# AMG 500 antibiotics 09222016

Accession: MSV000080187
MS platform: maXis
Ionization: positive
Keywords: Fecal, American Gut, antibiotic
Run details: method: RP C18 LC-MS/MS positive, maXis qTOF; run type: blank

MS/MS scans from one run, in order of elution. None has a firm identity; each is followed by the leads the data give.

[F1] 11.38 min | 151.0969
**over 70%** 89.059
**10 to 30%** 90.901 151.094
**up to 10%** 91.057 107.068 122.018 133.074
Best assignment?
Likely formula C6H14O4 ([M+H]+, ion C6H15O4+). This scan alone may not settle the call.
Possible structures for C6H14O4 [M+H]+ (probability): Triethylene glycol, OCCOCCOCCO (41%) | none of these (59%)
Peaks: 89.059 C4H9O2+

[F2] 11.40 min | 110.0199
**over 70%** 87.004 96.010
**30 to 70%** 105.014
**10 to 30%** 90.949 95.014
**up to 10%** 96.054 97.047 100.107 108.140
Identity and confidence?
Reads as magnesium adduct ion (MgC2H4N3O+). This scan alone may not settle the call.

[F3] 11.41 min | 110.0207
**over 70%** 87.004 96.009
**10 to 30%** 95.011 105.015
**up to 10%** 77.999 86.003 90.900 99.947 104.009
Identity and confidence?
Reads as magnesium adduct ion (MgC2H4N3O+). This scan alone may not settle the call.

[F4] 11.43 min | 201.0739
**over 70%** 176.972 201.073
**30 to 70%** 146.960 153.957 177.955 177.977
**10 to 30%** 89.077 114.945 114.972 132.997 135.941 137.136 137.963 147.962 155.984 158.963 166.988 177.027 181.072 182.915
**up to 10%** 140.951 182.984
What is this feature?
Reads as inorganic or metal-containing ion. This scan alone may not settle the call.

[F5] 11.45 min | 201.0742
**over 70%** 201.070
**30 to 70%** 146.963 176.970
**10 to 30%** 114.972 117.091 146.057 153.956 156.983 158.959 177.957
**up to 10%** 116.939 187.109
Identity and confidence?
Reads as inorganic or metal-containing ion.

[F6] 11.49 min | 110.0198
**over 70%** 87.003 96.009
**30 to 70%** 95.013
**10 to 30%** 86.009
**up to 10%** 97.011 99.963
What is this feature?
Reads as magnesium adduct ion (MgC2H4N3O+). This scan alone may not settle the call.

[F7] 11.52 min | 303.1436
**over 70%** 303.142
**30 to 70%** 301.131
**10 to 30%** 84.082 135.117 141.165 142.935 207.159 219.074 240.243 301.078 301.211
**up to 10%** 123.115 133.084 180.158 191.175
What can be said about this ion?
Low-mass fragments fit 141.165 C10H21+, 135.117 C10H15+.

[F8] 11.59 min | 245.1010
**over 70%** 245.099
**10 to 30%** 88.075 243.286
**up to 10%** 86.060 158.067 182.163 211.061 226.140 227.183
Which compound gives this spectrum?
Low-mass fragments fit 88.075 C4H10NO+, 86.060 C4H8NO+.

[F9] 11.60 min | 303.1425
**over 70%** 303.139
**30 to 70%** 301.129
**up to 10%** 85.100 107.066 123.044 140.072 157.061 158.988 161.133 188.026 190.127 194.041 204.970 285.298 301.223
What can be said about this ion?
Low-mass fragments fit 161.133 C12H17+, 85.100 C6H13+. Formula candidates: C14H23O7+, score 0.11.

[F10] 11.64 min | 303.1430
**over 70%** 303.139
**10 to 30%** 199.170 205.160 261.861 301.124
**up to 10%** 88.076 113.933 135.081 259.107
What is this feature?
Low-mass fragments fit 135.081 C9H11O+, 88.076 C4H10NO+.

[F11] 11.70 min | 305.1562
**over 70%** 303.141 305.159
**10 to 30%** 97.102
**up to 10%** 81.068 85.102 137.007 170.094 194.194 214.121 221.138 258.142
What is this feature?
Formula candidates: C12H26NaO7+, score 0.13.

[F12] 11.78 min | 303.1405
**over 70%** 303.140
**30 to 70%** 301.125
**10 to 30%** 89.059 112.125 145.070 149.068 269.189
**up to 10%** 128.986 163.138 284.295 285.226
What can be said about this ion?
Low-mass fragments fit 89.059 C4H9O2+. Formula candidates: C18H23O2S+, score 0.10.

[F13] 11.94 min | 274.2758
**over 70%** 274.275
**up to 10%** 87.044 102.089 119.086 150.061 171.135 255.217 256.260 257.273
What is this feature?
Best ion formula, uncertain: C16H36NO2+. This scan alone may not settle the call.

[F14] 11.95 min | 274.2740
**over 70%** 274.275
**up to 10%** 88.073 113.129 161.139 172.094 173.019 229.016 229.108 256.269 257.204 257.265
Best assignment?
Best ion formula, uncertain: C16H36NO2+.

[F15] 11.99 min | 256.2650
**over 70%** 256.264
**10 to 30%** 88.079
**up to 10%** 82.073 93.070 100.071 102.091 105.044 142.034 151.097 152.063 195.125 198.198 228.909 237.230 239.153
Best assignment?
Composition C16H34NO+; not identified further. This scan alone may not settle the call.

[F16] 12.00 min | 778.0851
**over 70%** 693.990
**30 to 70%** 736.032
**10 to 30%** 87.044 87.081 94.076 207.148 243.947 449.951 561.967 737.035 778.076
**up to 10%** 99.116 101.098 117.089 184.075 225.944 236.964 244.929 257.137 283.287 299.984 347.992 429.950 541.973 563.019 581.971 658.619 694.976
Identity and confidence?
Low-mass fragments fit 99.116 C7H15+, 87.081 C5H11O+, 87.044 C4H7O2+.

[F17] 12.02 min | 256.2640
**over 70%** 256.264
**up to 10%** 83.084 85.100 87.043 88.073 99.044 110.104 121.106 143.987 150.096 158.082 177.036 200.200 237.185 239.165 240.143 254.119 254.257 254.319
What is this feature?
Composition C16H34NO+; not identified further. This scan alone may not settle the call.

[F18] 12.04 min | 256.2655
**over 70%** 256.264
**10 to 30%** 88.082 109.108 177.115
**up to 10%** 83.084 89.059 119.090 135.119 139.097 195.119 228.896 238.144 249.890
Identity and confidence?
Best ion formula, uncertain: C16H34NO+. This scan alone may not settle the call.

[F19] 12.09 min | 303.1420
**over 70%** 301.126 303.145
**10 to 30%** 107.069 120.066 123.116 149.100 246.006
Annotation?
Low-mass fragments fit 123.116 C9H15+, 120.066 C4H10NO3+. Formula candidates: C18H23O2S+, score 0.08.
